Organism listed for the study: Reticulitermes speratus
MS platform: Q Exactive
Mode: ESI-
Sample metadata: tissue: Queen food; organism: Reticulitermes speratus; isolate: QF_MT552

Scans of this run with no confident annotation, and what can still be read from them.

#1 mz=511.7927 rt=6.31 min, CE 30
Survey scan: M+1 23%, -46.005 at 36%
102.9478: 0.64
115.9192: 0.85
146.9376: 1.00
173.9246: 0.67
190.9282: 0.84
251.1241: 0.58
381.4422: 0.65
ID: Reads as inorganic or metal-containing ion. Estimated probability 0.80.

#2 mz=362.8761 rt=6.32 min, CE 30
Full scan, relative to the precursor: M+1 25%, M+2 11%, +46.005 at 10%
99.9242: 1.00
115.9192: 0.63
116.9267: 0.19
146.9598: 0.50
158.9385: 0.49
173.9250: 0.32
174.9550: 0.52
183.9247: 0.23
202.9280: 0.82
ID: Reads as inorganic or metal-containing ion. Estimated probability 0.80.

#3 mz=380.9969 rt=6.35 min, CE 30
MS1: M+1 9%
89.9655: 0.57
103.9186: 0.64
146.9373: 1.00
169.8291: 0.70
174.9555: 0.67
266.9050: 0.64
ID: Reads as inorganic or metal-containing ion. Estimated probability 0.65.
